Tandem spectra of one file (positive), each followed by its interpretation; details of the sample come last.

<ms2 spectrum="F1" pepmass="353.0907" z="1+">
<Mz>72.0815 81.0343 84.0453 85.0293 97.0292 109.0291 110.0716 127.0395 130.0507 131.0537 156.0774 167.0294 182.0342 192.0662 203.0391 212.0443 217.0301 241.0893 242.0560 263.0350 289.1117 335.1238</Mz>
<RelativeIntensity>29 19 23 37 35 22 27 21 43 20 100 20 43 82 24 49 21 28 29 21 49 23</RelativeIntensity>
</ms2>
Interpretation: Small ions: 156.0774 C6H10N3O2+, 130.0507 C5H8NO3+, 127.0395 C6H7O3+, 110.0716 C5H8N3+, 109.0291 C6H5O2+, 97.0292 C5H5O2+, 85.0293 C4H5O2+, 84.0453 C4H6NO+, 81.0343 C5H5O+, 72.0815 C4H10N+. RT 155 s.

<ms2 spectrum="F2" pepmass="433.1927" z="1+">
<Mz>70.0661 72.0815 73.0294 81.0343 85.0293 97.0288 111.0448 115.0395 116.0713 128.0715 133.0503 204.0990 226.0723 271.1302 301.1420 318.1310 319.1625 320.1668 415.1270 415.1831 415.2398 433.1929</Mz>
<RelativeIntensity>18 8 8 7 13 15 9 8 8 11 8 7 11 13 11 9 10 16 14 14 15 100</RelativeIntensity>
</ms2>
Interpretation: Ion formula probably C17H29N4O9+. This spectrum alone may not be enough to confirm it. RT 156 s.
Fragment ions: m/z 433.1929 C17H29N4O9+ precursor | m/z 415.1831 C17H27N4O8+ (loss of H2O) | m/z 319.1625 C12H23N4O6+ | m/z 318.1310 C12H20N3O7+ | m/z 301.1420 C13H21N2O6+ | m/z 271.1302 C12H19N2O5+ | m/z 226.0723 C10H12NO5+ | m/z 204.0990 C7H14N3O4+ | m/z 133.0503 C5H9O4+ | m/z 128.0715 C6H10NO2+ | m/z 116.0713 C5H10NO2+ | m/z 115.0395 C5H7O3+ | m/z 111.0448 C6H7O2+ | m/z 97.0288 C5H5O2+ | m/z 85.0293 C4H5O2+ | m/z 81.0343 C5H5O+ | m/z 73.0294 C3H5O2+ | m/z 72.0815 C4H10N+ | m/z 70.0661 C4H8N+

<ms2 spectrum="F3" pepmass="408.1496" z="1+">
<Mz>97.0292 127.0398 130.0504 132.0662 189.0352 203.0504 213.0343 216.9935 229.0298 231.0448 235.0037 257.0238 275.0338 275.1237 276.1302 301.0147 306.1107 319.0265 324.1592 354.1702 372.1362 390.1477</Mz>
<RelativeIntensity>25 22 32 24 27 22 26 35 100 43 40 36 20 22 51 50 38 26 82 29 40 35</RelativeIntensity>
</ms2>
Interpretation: Small ions: 132.0662 C5H10NO3+, 130.0504 C5H8NO3+, 127.0398 C6H7O3+, 97.0292 C5H5O2+. RT 158 s.

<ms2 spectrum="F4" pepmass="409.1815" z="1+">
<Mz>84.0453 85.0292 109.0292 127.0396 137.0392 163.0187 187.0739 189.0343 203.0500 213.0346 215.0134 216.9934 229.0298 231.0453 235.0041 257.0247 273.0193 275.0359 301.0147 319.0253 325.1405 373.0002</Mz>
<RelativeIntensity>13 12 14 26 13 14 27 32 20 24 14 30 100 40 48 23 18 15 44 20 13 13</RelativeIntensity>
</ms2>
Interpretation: Small ions: 127.0396 C6H7O3+, 109.0292 C6H5O2+, 85.0292 C4H5O2+, 84.0453 C4H6NO+. RT 159 s.

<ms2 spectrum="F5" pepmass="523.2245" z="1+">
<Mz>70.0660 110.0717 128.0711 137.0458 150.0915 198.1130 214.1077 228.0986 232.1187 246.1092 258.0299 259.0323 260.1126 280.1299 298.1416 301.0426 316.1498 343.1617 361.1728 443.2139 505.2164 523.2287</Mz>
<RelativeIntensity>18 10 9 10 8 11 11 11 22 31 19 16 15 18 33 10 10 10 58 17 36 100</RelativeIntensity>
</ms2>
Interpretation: Precursor loses H2O to 505.2164, C6H10O5 to 361.1728, C6H12O6 to 343.1617. Small ions: 128.0711 C6H10NO2+, 110.0717 C5H8N3+, 70.0660 C4H8N+. Candidate ion formulas, none certain: C20H35N4O12+ 0.36. RT 159 s.

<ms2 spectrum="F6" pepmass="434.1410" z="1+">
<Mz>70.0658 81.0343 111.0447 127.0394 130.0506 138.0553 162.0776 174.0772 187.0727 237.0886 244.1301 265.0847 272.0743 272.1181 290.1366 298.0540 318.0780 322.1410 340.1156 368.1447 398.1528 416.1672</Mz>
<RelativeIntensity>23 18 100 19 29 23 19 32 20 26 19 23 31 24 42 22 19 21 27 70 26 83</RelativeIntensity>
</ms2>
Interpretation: Small ions: 174.0772 C7H12NO4+, 138.0553 C7H8NO2+, 130.0506 C5H8NO3+, 127.0394 C6H7O3+, 111.0447 C6H7O2+, 81.0343 C5H5O+, 70.0658 C4H8N+. RT 159 s.

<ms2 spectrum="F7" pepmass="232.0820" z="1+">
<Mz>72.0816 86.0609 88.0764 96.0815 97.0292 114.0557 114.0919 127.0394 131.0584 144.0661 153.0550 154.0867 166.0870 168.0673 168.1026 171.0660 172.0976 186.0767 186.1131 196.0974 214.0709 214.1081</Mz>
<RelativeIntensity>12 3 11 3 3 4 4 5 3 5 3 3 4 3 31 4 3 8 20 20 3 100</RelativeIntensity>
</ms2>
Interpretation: Ion formula C9H14NO6+; adduct and structure open. RT 160 s.

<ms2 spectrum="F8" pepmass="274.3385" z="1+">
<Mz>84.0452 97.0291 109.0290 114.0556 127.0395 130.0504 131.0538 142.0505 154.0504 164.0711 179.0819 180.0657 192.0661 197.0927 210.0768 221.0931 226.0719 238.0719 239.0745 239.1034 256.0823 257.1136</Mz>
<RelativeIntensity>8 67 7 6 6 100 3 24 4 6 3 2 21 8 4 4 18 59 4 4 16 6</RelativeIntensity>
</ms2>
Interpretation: No annotation. RT 160 s.

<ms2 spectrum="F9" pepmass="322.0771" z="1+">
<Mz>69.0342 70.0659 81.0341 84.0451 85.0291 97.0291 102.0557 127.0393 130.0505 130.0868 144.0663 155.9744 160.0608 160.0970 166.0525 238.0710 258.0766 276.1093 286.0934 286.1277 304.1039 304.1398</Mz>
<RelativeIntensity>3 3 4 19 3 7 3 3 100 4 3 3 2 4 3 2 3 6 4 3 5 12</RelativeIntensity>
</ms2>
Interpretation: Candidate ion formulas, none certain: C11H16NO10+ 0.68. Assuming C11H16NO10+: assigned ions: 160.0970 C7H14NO3+, 130.0868 C6H12NO2+, 130.0505 C5H8NO3+, 97.0291 C5H5O2+, 84.0451 C4H6NO+, 81.0341 C5H5O+. RT 160 s.

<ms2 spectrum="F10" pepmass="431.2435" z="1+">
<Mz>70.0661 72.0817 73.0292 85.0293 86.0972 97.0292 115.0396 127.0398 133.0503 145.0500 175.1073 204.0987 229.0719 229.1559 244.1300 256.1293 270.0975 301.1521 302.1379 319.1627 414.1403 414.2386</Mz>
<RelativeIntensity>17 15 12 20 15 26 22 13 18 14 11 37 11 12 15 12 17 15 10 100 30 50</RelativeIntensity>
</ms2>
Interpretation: Small ions: 133.0503 C5H9O4+, 127.0398 C6H7O3+, 115.0396 C5H7O3+, 97.0292 C5H5O2+, 86.0972 C5H12N+, 85.0293 C4H5O2+, 73.0292 C3H5O2+, 72.0817 C4H10N+. RT 161 s.

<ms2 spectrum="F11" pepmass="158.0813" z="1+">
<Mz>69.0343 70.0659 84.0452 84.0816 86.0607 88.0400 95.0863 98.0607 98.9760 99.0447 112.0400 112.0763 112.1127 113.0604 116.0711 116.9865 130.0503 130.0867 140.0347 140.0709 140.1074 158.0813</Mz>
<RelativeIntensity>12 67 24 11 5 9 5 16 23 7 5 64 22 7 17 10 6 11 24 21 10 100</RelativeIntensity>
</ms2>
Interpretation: Likely formula C7H11NO3 ([M+H]+, ion C7H12NO3+). RT 162 s.
Fragment ions: m/z 158.0813 C7H12NO3+ precursor | m/z 140.0709 C7H10NO2+ (loss of H2O) | m/z 130.0867 C6H12NO2+ (loss of CO) | m/z 130.0503 C5H8NO3+ (loss of C2H4) | m/z 116.0711 C5H10NO2+ (loss of C2H2O) | m/z 113.0604 C6H9O2+ (loss of CH3NO) | m/z 112.0763 C6H10NO+ (loss of CH2O2) | m/z 112.0400 C5H6NO2+ (loss of C2H6O) | m/z 99.0447 C5H7O2+ (loss of C2H5NO) | m/z 98.0607 C5H8NO+ (loss of C2H4O2) | m/z 88.0400 C3H6NO2+ (loss of C4H6O) | m/z 86.0607 C4H8NO+ (loss of C3H4O2) | m/z 84.0816 C5H10N+ (loss of C2H2O3) | m/z 84.0452 C4H6NO+ (loss of C3H6O2) | m/z 70.0659 C4H8N+ (loss of C3H4O3) | m/z 69.0343 C4H5O+ (loss of C3H7NO2)

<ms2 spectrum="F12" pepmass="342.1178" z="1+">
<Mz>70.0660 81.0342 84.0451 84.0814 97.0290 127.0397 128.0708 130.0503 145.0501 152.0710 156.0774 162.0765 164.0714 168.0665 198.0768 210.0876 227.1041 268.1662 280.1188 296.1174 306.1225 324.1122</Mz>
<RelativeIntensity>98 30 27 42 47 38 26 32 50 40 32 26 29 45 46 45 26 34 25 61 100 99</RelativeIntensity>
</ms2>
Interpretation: Small ions: 168.0665 C8H10NO3+, 156.0774 C6H10N3O2+, 152.0710 C8H10NO2+, 145.0501 C6H9O4+, 130.0503 C5H8NO3+, 127.0397 C6H7O3+, 97.0290 C5H5O2+, 84.0814 C5H10N+, 84.0451 C4H6NO+, 81.0342 C5H5O+, 70.0660 C4H8N+. RT 162 s.

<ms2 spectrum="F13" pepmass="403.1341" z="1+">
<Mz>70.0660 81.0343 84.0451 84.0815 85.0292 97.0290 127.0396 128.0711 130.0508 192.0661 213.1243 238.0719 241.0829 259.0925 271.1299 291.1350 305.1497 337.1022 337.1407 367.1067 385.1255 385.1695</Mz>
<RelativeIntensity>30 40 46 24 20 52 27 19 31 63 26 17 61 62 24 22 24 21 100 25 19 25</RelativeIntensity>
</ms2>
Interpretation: Precursor loses H2O to 385.1255, C6H10O5 to 241.0829. Small ions: 130.0508 C5H8NO3+, 128.0711 C6H10NO2+, 127.0396 C6H7O3+, 97.0290 C5H5O2+, 85.0292 C4H5O2+, 84.0815 C5H10N+, 84.0451 C4H6NO+, 81.0343 C5H5O+, 70.0660 C4H8N+. RT 163 s.

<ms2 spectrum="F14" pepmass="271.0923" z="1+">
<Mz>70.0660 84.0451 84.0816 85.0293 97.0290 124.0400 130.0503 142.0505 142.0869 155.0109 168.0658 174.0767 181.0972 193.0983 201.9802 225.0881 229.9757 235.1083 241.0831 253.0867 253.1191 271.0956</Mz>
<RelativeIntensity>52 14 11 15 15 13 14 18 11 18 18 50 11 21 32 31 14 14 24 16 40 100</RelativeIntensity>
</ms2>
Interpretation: Ion formula probably C11H15N2O6+. RT 164 s.
Fragment ions: m/z 271.0956 C11H15N2O6+ precursor | m/z 241.0831 C10H13N2O5+ (loss of CH2O) | m/z 225.0881 C10H13N2O4+ (loss of CH2O2) | m/z 193.0983 C10H13N2O2+ (loss of CH2O4) | m/z 181.0972 C9H13N2O2+ (loss of C2H2O4) | m/z 174.0767 C7H12NO4+ (loss of C4H3NO2) | m/z 168.0658 C8H10NO3+ | m/z 142.0869 C7H12NO2+ | m/z 142.0505 C6H8NO3+ | m/z 130.0503 C5H8NO3+ | m/z 124.0400 C6H6NO2+ | m/z 97.0290 C5H5O2+ | m/z 85.0293 C4H5O2+ | m/z 84.0816 C5H10N+ | m/z 84.0451 C4H6NO+ | m/z 70.0660 C4H8N+

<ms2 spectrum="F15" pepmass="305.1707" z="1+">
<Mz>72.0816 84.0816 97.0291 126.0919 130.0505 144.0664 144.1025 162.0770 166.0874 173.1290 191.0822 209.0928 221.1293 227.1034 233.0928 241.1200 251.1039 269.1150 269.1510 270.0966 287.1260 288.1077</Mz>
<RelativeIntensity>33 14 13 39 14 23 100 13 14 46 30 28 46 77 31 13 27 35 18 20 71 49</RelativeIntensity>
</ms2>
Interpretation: Ion formula probably C13H25N2O6+. RT 165 s.
Fragment ions: m/z 269.1510 C13H21N2O4+ (loss of 2 H2O) | m/z 241.1200 C11H17N2O4+ (loss of C2H8O2) | m/z 227.1034 C10H15N2O4+ (loss of C3H10O2) | m/z 221.1293 C12H17N2O2+ (loss of CH8O4) | m/z 209.0928 C10H13N2O3+ (loss of C3H12O3) | m/z 191.0822 C10H11N2O2+ | m/z 173.1290 C8H17N2O2+ | m/z 166.0874 C9H12NO2+ | m/z 162.0770 C6H12NO4+ | m/z 144.1025 C7H14NO2+ | m/z 144.0664 C6H10NO3+ | m/z 130.0505 C5H8NO3+ | m/z 126.0919 C7H12NO+ | m/z 97.0291 C5H5O2+ | m/z 84.0816 C5H10N+ | m/z 72.0816 C4H10N+

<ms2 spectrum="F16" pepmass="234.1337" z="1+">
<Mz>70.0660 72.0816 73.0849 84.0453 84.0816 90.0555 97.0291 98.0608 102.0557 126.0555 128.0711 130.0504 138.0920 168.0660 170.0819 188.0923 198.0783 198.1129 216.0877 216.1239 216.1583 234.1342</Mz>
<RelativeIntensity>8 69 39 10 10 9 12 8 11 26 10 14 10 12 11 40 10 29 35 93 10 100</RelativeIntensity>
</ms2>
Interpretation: Ion formula C10H20NO5+; adduct and structure open. This scan alone may not settle the call. RT 165 s.
Fragment ions: m/z 234.1342 C10H20NO5+ precursor | m/z 216.1239 C10H18NO4+ (loss of H2O) | m/z 198.1129 C10H16NO3+ (loss of 2 H2O) | m/z 188.0923 C8H14NO4+ (loss of C2H6O) | m/z 170.0819 C8H12NO3+ (loss of C2H8O2) | m/z 168.0660 C8H10NO3+ (loss of C2H10O2) | m/z 138.0920 C8H12NO+ (loss of C2H8O4) | m/z 130.0504 C5H8NO3+ | m/z 128.0711 C6H10NO2+ | m/z 126.0555 C6H8NO2+ | m/z 102.0557 C4H8NO2+ | m/z 98.0608 C5H8NO+ | m/z 97.0291 C5H5O2+ | m/z 90.0555 C3H8NO2+ | m/z 84.0816 C5H10N+ | m/z 84.0453 C4H6NO+ | m/z 72.0816 C4H10N+ | m/z 70.0660 C4H8N+

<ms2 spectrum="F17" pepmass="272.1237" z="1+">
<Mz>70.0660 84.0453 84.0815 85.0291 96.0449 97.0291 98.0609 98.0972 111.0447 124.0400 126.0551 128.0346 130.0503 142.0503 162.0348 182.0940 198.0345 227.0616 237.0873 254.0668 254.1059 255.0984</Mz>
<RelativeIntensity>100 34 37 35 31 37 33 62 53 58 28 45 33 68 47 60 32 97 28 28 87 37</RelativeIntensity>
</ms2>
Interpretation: Precursor loses NH3 to 255.0984, H2O + NH3 to 237.0873. Small ions: 142.0503 C6H8NO3+, 130.0503 C5H8NO3+, 128.0346 C5H6NO3+, 124.0400 C6H6NO2+, 111.0447 C6H7O2+, 98.0972 C6H12N+, 98.0609 C5H8NO+, 97.0291 C5H5O2+, 96.0449 C5H6NO+, 85.0291 C4H5O2+, 84.0815 C5H10N+, 84.0453 C4H6NO+, 70.0660 C4H8N+. RT 167 s.

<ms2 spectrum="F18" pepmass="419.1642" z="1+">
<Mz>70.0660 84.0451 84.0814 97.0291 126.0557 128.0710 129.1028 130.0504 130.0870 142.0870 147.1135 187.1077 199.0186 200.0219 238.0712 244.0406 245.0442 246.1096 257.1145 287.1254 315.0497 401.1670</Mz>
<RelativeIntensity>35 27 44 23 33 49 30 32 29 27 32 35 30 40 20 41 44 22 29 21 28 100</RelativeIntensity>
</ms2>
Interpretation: Small ions: 147.1135 C6H15N2O2+, 142.0870 C7H12NO2+, 130.0870 C6H12NO2+, 130.0504 C5H8NO3+, 129.1028 C6H13N2O+, 128.0710 C6H10NO2+, 126.0557 C6H8NO2+, 97.0291 C5H5O2+, 84.0814 C5H10N+, 84.0451 C4H6NO+, 70.0660 C4H8N+. RT 167 s.

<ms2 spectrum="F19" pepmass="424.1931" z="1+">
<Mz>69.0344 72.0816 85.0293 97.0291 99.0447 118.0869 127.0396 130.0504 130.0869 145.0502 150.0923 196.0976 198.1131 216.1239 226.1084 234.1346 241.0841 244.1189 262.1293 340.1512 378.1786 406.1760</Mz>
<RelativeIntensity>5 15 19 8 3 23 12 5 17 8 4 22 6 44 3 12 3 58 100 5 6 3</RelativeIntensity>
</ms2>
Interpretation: Ion formula probably C16H30N3O10+. Another ion of the same compound would help confirm this. RT 168 s.
Fragment ions: m/z 340.1512 C15H22N3O6+ (loss of CH8O4) | m/z 262.1293 C11H20NO6+ | m/z 244.1189 C11H18NO5+ | m/z 234.1346 C10H20NO5+ | m/z 216.1239 C10H18NO4+ | m/z 198.1131 C10H16NO3+ | m/z 196.0976 C10H14NO3+ | m/z 145.0502 C6H9O4+ | m/z 130.0869 C6H12NO2+ | m/z 130.0504 C5H8NO3+ | m/z 127.0396 C6H7O3+ | m/z 118.0869 C5H12NO2+ | m/z 97.0291 C5H5O2+ | m/z 85.0293 C4H5O2+ | m/z 72.0816 C4H10N+ | m/z 69.0344 C4H5O+

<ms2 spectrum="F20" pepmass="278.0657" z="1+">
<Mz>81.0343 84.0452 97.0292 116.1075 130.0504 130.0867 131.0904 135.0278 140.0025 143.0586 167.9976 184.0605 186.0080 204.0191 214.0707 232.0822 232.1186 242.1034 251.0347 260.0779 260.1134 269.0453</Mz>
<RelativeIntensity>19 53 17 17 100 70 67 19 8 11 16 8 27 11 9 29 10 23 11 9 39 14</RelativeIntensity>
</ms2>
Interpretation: Small ions: 130.0504 C5H8NO3+, 97.0292 C5H5O2+, 84.0452 C4H6NO+, 81.0343 C5H5O+. RT 168 s.

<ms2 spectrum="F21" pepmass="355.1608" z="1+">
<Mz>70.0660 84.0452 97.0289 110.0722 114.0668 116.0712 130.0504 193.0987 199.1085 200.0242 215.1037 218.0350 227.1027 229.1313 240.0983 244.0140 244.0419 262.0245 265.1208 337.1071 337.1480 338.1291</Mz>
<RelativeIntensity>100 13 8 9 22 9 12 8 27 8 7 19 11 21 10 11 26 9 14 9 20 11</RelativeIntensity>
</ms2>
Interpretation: Small ions: 130.0504 C5H8NO3+, 116.0712 C5H10NO2+, 114.0668 C4H8N3O+, 97.0289 C5H5O2+, 84.0452 C4H6NO+, 70.0660 C4H8N+. Candidate ion formulas, none certain: C15H23N4O6+ 0.31. RT 168 s.

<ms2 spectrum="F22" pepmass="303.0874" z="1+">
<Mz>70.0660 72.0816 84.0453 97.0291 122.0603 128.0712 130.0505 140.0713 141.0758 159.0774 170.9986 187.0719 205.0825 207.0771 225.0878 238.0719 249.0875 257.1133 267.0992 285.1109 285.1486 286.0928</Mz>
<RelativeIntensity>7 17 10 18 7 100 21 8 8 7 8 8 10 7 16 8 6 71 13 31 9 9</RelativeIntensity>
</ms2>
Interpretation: Small ions: 159.0774 C6H11N2O3+, 140.0713 C7H10NO2+, 130.0505 C5H8NO3+, 128.0712 C6H10NO2+, 122.0603 C7H8NO+, 97.0291 C5H5O2+, 84.0453 C4H6NO+, 72.0816 C4H10N+, 70.0660 C4H8N+. RT 168 s.

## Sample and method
Source given for the study: cereal vinegar sediment (food)
Mass spectrometer: Q Exactive HF-X
Preparation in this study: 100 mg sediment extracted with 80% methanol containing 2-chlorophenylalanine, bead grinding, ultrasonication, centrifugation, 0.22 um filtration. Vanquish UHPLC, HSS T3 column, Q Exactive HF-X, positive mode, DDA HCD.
Method: positive mode, HSS T3, Q Exactive HF-X
Material: cereal vinegar sediment
Extract: 80% methanol
Study: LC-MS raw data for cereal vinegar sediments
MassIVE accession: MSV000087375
